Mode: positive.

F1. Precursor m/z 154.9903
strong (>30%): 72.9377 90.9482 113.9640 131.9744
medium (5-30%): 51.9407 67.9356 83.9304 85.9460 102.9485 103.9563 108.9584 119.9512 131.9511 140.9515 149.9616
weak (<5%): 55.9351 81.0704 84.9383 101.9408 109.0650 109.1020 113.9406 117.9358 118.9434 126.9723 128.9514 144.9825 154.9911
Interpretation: Likely inorganic or metal-containing ion. Observed at 0.3 min.

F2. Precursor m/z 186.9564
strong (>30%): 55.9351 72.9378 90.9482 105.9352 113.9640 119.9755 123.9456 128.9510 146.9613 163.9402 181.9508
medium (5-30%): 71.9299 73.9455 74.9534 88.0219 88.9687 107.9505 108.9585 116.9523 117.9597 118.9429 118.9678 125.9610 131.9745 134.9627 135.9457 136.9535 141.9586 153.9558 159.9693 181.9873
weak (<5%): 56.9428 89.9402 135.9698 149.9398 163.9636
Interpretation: Likely inorganic or metal-containing ion. Observed at 0.4 min.

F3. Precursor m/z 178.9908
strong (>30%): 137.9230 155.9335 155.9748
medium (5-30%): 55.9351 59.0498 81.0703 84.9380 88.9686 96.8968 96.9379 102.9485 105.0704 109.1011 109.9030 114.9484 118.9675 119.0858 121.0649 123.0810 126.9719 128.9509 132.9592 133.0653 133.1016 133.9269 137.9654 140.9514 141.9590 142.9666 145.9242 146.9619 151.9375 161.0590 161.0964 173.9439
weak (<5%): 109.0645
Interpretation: Likely inorganic or metal-containing ion. Observed at 0.4 min.

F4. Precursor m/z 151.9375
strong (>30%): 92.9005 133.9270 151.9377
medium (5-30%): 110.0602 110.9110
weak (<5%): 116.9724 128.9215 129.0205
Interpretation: Likely inorganic or metal-containing ion. Observed at 0.4 min.

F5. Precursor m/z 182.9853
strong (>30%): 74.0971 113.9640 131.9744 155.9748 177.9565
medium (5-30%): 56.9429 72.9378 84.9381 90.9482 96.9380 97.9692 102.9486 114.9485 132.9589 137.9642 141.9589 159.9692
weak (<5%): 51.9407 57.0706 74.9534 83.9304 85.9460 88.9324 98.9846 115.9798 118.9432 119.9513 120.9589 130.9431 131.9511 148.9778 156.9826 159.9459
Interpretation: Likely inorganic or metal-containing ion. Observed at 0.4 min.

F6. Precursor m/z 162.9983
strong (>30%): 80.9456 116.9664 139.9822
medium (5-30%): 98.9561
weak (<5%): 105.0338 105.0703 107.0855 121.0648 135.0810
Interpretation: Likely inorganic or metal-containing ion. Observed at 0.4 min.

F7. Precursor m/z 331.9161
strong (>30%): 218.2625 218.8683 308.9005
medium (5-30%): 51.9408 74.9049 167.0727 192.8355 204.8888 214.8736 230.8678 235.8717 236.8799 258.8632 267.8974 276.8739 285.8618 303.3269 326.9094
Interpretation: Likely inorganic or metal-containing ion. Observed at 0.4 min.

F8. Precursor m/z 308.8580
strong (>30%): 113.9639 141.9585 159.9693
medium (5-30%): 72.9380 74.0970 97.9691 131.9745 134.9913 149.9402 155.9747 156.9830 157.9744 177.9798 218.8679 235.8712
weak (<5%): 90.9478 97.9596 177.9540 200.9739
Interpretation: Likely inorganic or metal-containing ion. Observed at 0.5 min.

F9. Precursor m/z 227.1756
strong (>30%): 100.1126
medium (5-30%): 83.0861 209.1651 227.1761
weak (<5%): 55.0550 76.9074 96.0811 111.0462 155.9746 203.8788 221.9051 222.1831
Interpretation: Losses from the precursor: H2O to 209.1651. Assigned ions: 209.1651 C12H21N2O+, 100.1126 C6H14N+, 83.0861 C6H11+. C12H23N2O2+; most likely C12H22N2O2 as [M+H]+. No structure assigned. Observed at 0.5 min.
Chance of each structure for C12H22N2O2 [M+H]+: 1,8-diazacyclotetradecane-2,7-dione, O=C1CCCCC(=O)NCCCCCCN1: 0.37; not listed: 0.63

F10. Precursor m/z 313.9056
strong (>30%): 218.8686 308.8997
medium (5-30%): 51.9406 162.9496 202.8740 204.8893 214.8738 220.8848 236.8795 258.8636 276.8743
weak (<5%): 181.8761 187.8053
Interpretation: Likely inorganic or metal-containing ion. Observed at 0.5 min.

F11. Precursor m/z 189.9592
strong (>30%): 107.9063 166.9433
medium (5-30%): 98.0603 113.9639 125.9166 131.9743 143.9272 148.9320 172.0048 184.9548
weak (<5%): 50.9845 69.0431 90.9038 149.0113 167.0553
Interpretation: Likely inorganic or metal-containing ion. Observed at 0.5 min.

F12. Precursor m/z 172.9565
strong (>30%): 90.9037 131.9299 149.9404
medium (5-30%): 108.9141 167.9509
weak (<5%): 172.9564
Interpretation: Likely inorganic or metal-containing ion. Observed at 0.5 min.

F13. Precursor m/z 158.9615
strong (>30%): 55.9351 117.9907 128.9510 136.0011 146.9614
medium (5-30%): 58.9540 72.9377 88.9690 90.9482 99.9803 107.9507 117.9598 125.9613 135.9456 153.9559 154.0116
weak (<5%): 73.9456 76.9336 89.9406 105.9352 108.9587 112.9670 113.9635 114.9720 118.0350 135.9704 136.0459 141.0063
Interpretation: Likely inorganic or metal-containing ion. Observed at 0.5 min.

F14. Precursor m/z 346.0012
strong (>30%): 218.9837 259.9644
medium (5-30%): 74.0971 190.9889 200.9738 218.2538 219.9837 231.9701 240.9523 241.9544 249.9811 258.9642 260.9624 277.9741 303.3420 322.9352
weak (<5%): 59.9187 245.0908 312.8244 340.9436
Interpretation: Likely inorganic or metal-containing ion. Observed at 0.5 min.

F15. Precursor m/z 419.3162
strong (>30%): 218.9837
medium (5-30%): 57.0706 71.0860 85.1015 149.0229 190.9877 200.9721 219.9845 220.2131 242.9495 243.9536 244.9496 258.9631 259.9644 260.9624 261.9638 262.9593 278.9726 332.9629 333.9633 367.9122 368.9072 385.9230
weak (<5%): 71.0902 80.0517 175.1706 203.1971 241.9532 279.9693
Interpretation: Main product ions: 149.0229 C8H5O3+, 85.1015 C6H13+, 71.0860 C5H11+, 57.0706 C4H9+. C26H43O4+; most likely C26H42O4 as [M+H]+. No structure assigned. Some main peaks are unassigned, so the spectrum may be mixed. Observed at 0.5 min.

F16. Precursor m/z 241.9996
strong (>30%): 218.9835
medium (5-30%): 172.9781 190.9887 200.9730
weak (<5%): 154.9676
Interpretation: Likely inorganic or metal-containing ion. Observed at 0.5 min.

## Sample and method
Source given for the study: environmental samples
Mass spectrometer: Q Exactive
Study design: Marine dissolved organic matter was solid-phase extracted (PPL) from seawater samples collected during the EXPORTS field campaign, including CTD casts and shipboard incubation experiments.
Setting: shipboard incubation experiment
Method: LC-MS/MS positive mode, Q Exactive
Material: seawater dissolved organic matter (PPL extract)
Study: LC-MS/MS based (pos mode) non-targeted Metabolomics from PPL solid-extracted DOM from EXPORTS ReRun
